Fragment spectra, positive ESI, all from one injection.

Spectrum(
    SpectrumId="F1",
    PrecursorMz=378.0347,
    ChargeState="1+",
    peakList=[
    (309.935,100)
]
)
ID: Likely inorganic or metal-containing ion. A better scan would help confirm this. Estimated probability 0.78. Retention 12.8 min. CE 35.

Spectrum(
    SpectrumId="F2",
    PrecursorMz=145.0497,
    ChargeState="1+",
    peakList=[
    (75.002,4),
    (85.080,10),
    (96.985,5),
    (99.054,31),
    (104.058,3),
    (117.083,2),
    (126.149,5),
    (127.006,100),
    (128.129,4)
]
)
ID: Tentative composition C6H9O4+. A better scan would help confirm this. Some main peaks are unassigned, so the spectrum may be mixed. Retention 13.5 min. CE 35.

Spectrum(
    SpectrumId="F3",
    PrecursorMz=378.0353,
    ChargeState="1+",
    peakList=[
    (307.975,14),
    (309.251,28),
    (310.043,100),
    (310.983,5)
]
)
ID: Likely inorganic or metal-containing ion. A better scan would help confirm this. Estimated probability 0.78. Retention 13.7 min. CE 35.

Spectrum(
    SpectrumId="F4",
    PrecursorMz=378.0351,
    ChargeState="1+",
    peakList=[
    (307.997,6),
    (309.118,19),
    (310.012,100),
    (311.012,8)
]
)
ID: Likely inorganic or metal-containing ion. A better scan would help confirm this. Estimated probability 0.78. Retention 14.0 min. CE 35.

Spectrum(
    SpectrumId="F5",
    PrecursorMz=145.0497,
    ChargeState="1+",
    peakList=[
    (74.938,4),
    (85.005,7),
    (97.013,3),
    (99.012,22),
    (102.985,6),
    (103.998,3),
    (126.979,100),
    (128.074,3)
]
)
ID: Tentative composition C6H9O4+. A better scan would help confirm this. Some main peaks are unassigned, so the spectrum may be mixed. Retention 14.1 min. CE 35.

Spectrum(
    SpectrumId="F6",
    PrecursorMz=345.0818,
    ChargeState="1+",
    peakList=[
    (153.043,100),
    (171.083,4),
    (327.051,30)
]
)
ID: Tentative composition C14H17O10+. A better scan would help confirm this. Some main peaks are unassigned, so the spectrum may be mixed. Retention 14.2 min. CE 35.

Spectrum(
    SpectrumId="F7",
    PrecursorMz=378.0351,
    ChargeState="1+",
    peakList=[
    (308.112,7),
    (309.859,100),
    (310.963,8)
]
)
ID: Likely inorganic or metal-containing ion. A better scan would help confirm this. Estimated probability 0.78. Retention 14.3 min. CE 35.

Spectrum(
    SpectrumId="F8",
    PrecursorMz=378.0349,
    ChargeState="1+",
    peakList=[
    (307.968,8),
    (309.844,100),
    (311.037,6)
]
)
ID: Likely inorganic or metal-containing ion. A better scan would help confirm this. Estimated probability 0.78. Retention 14.3 min. CE 35.

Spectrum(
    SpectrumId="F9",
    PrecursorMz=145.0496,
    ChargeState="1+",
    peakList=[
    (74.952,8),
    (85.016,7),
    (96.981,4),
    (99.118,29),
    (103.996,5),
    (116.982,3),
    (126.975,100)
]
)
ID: Tentative composition C6H9O4+. A better scan would help confirm this. Some main peaks are unassigned, so the spectrum may be mixed. Retention 14.4 min. CE 35.

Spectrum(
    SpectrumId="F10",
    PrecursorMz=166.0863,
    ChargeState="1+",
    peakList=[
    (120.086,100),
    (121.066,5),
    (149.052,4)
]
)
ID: Tentative composition C9H12NO2+. A better scan would help confirm this. Some main peaks are unassigned, so the spectrum may be mixed. Retention 14.7 min. CE 35.

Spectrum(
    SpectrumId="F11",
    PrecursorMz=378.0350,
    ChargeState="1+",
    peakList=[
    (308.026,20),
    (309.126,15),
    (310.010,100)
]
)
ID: Likely inorganic or metal-containing ion. A better scan would help confirm this. Estimated probability 0.78. Retention 14.7 min. CE 35.

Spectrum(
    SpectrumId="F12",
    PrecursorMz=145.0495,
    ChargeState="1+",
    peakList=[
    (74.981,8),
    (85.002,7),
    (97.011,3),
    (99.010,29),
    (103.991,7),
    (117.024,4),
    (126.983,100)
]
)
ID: Tentative composition C6H9O4+. A better scan would help confirm this. Some main peaks are unassigned, so the spectrum may be mixed. Retention 14.8 min. CE 35.

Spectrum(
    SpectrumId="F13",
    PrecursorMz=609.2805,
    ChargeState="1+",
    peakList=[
    (195.058,18),
    (196.090,8),
    (236.174,8),
    (365.118,9),
    (366.225,11),
    (368.190,6,"C15H30NO9+"),
    (369.241,11),
    (397.209,56),
    (398.245,100),
    (435.296,4),
    (436.238,11),
    (437.147,12),
    (448.253,65),
    (449.260,93,"C31H33N2O+ (loss of C2H8O8)"),
    (577.421,8),
    (578.263,40),
    (592.216,7),
    (593.241,4)
]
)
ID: [M+H]+ of C33H40N2O9; best candidate, uncertain: Reserpine, COC(=O)C1C2CC3c4[nH]c5cc(OC)ccc5c4CCN3CC2CC(OC(=O)c2cc(OC)c(OC)c(OC)c2)C1OC. A better scan would help confirm this. Estimated probability 0.58. Retention 15.0 min. CE 35.
Chance of each structure for C33H40N2O9 [M+H]+: Reserpine, COC(=O)C1C2CC3c4[nH]c5cc(OC)ccc5c4CCN3CC2CC(OC(=O)c2cc(OC)c(OC)c(OC)c2)C1OC (58%) | Methoserpidine, COC(=O)C1C2CC3c4[nH]c5ccc(OC)cc5c4CCN3CC2CC(OC(=O)c2cc(OC)c(OC)c(OC)c2)C1OC (6%) | not listed (36%)

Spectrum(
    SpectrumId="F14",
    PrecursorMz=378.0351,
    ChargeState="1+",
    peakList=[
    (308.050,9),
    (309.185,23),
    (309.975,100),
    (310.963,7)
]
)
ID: Likely inorganic or metal-containing ion. A better scan would help confirm this. Estimated probability 0.78. Retention 15.1 min. CE 35.

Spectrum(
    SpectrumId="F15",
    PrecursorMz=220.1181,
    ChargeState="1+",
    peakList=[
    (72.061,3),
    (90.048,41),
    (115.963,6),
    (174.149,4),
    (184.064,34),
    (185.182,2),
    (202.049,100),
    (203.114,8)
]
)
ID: Tentative composition C9H18NO5+. A better scan would help confirm this. Some main peaks are unassigned, so the spectrum may be mixed. Retention 15.1 min. CE 35.

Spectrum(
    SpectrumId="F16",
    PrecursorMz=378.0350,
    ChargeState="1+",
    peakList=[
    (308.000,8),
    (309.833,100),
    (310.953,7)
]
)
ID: Likely inorganic or metal-containing ion. A better scan would help confirm this. Estimated probability 0.78. Retention 15.3 min. CE 35.

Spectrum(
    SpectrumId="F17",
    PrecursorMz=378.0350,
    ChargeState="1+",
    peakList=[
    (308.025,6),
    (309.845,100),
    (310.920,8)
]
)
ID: Likely inorganic or metal-containing ion. A better scan would help confirm this. Estimated probability 0.78. Retention 15.4 min. CE 35.

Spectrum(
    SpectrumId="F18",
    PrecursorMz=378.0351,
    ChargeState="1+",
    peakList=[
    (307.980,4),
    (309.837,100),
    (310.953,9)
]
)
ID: Likely inorganic or metal-containing ion. A better scan would help confirm this. Estimated probability 0.78. Retention 15.6 min. CE 35.

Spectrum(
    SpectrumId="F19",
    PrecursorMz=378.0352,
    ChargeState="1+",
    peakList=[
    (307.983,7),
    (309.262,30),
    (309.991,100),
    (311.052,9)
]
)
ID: Likely inorganic or metal-containing ion. A better scan would help confirm this. Estimated probability 0.78. Retention 15.7 min. CE 35.

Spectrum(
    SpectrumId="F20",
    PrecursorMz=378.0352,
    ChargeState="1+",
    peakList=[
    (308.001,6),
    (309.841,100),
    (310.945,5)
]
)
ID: Likely inorganic or metal-containing ion. A better scan would help confirm this. Estimated probability 0.78. Retention 15.8 min. CE 35.

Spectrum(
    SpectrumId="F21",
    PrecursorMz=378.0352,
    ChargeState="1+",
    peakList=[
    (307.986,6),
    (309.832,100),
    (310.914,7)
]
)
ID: Likely inorganic or metal-containing ion. A better scan would help confirm this. Estimated probability 0.78. Retention 16.2 min. CE 35.

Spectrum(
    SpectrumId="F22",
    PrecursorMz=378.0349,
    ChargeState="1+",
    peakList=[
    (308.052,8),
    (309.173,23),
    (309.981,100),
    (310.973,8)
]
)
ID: Likely inorganic or metal-containing ion. A better scan would help confirm this. Estimated probability 0.78. Retention 16.3 min. CE 35.

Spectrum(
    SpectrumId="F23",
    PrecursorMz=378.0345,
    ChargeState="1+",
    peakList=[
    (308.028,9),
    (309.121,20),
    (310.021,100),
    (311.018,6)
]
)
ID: Likely inorganic or metal-containing ion. A better scan would help confirm this. Estimated probability 0.78. Retention 16.8 min. CE 35.

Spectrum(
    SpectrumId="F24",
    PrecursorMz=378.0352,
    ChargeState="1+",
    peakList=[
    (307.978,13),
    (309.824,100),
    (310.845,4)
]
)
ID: Likely inorganic or metal-containing ion. A better scan would help confirm this. Estimated probability 0.78. Retention 17.1 min. CE 35.

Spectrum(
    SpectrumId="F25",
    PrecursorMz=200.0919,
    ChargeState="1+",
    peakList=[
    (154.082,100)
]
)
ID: The ion is C9H14NO4+. A better scan would help confirm this. Some main peaks are unassigned, so the spectrum may be mixed. Retention 17.1 min. CE 35.

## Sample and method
Listed for the study as a whole: Jatropha curcas, blank sample
Mass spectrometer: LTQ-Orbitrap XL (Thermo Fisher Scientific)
Sample metadata: isolate: KDRI2022_SE15_JC0003; tissue: fruit; dev stage: stage 3; organism: Jatropha curcas
Title: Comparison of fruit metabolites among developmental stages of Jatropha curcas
